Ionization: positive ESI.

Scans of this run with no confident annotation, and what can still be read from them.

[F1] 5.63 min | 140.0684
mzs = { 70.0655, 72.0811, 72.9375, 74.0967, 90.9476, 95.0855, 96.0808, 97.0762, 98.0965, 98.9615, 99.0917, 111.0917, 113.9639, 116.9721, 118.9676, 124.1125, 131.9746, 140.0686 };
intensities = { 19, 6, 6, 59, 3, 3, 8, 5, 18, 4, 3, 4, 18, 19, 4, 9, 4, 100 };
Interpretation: Small ions: 72.0811 C4H10N+, 70.0655 C4H8N+. Often a marker: 70.0655 (proline immonium); isomers are possible.

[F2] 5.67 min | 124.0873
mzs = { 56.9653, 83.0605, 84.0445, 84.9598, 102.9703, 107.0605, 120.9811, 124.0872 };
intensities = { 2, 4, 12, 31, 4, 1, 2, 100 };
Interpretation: Best ion formula, uncertain: C6H10N3+. The call may need more than this one scan.

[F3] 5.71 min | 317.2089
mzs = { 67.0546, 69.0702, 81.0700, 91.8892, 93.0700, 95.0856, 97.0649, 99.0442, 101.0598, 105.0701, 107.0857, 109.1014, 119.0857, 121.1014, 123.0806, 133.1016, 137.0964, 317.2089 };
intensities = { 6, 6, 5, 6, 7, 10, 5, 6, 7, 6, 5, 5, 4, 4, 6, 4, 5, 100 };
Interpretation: C18H30NaO3+; most likely C18H30O3 as [M+Na]+. No structure assigned. A better scan would help confirm this. Confidence 0.82.

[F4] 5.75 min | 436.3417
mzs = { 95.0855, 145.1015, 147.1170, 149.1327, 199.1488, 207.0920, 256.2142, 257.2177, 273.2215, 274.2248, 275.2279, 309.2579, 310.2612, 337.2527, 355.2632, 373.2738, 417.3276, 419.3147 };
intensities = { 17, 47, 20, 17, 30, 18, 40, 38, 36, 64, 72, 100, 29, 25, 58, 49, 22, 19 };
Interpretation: Assigned ions: 373.2738 C24H37O3+, 355.2632 C24H35O2+, 309.2579 C23H33+. C26H46NO4+; most likely C26H42O4 as [M+NH4]+. No structure assigned. Confidence 0.76.
Candidates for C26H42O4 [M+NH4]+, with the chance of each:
  CCOC(=O)CCC(C)C1CCC2C3CCC4CC(O)CCC4(C)C3CC(=O)C12C (in silico): 10%
  none of these: 90%

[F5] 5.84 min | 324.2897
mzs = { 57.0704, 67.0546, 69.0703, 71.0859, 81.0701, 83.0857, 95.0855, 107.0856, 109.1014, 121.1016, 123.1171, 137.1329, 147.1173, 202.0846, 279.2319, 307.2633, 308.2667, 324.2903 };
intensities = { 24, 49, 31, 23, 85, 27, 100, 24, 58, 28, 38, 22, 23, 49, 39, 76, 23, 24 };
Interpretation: Fragment formulas: 307.2633 C20H35O2+, 109.1014 C8H13+, 95.0855 C7H11+, 81.0701 C6H9+. C20H38NO2+; most likely C20H34O2 as [M+NH4]+. No structure assigned. Confidence 0.83.

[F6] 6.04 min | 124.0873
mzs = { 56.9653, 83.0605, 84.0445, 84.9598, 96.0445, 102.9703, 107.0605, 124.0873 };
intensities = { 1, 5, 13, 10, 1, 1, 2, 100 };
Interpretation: Assigned ions: 107.0605 C6H7N2+, 83.0605 C4H7N2+. Best ion formula, uncertain: C6H10N3+.

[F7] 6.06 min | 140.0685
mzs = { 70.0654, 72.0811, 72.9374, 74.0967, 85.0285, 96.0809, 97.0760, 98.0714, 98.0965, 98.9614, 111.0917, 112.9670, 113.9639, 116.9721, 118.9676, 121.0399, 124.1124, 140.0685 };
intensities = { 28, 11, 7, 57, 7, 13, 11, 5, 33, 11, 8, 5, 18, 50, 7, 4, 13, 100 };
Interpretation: Small ions: 98.0714 C4H8N3+, 72.0811 C4H10N+, 70.0654 C4H8N+. Often a marker: 70.0654 (proline immonium); isomers are possible.

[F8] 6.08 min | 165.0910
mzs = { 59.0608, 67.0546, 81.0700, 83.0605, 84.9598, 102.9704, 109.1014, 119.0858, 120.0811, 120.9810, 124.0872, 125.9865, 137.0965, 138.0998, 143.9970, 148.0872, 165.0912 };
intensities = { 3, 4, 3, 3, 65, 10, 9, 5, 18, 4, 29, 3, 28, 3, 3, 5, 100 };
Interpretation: Precursor loses CO to 137.0965. Small ions: 137.0965 C9H13O+, 124.0872 C6H10N3+, 120.0811 C8H10N+, 119.0858 C9H11+, 109.1014 C8H13+. Often a marker: 120.0811 (phenylalanine immonium); isomers are possible.

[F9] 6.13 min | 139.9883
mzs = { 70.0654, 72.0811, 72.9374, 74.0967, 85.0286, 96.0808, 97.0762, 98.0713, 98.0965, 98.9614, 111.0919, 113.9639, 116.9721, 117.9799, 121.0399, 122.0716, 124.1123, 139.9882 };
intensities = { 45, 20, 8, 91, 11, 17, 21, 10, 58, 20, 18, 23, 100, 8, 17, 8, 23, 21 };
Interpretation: Likely inorganic or metal-containing ion. A better scan would help confirm this. Confidence 0.78.

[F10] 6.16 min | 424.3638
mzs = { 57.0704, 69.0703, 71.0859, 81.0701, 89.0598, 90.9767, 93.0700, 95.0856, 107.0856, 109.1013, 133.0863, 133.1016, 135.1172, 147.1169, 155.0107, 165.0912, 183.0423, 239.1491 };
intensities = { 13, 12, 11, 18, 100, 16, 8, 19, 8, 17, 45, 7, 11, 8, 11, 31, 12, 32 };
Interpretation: [M+NH4]+ of C22H46O6; a weak lead is Laureth-5, CCCCCCCCCCCCOCCOCCOCCOCCOCCO or something close to it. Confidence 0.51.
Candidates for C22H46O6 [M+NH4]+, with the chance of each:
  Laureth-5, CCCCCCCCCCCCOCCOCCOCCOCCOCCO: 51%
  none of these: 49%

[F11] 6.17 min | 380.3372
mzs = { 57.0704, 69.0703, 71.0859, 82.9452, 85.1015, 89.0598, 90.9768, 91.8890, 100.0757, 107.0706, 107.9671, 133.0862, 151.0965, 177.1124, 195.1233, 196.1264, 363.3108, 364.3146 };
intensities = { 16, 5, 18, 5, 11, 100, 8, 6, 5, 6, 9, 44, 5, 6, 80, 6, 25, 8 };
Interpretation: [M+NH4]+ of C20H42O5; a weak lead is 3,6,9,12-Tetraoxatetracosan-1-ol, CCCCCCCCCCCCOCCOCCOCCOCCO or something close to it. Likely class: Organooxygen compounds. Confidence 0.67.
Candidates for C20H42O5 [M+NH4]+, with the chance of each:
  3,6,9,12-Tetraoxatetracosan-1-ol, CCCCCCCCCCCCOCCOCCOCCOCCO: 67%
  2-[2-[2-(2-dodecan-2-yloxyethoxy)ethoxy]ethoxy]ethanol, CCCCCCCCCCC(C)OCCOCCOCCOCCO: 9%
  2-[2-[2-(2-dodecan-3-yloxyethoxy)ethoxy]ethoxy]ethanol, CCCCCCCCCC(CC)OCCOCCOCCOCCO: 6%
  none of these: 18%

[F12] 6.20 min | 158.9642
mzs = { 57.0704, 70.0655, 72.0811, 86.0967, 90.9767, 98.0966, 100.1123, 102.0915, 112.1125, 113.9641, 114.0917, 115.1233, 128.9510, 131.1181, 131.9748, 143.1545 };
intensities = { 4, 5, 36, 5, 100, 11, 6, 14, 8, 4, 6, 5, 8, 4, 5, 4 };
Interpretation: Not annotated.

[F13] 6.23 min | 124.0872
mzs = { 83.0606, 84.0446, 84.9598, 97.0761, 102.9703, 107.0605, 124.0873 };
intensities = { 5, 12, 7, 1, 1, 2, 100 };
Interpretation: Fragment formulas: 107.0605 C6H7N2+, 83.0606 C4H7N2+. Best ion formula, uncertain: C6H10N3+.

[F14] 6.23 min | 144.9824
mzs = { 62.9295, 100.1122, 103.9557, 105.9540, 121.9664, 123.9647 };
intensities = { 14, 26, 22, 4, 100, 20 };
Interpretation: Likely inorganic or metal-containing ion. Confidence 0.80.

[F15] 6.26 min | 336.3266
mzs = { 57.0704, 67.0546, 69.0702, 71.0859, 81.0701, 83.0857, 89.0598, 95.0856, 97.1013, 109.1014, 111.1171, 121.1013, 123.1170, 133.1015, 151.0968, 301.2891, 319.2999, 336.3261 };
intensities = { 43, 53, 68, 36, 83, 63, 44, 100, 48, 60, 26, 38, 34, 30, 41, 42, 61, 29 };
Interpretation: Assigned ions: 95.0856 C7H11+, 83.0857 C6H11+, 81.0701 C6H9+, 69.0702 C5H9+. Tentatively the lipid FA 22:2 amide (C22H41NO, [M+H]+). Confidence 0.60.
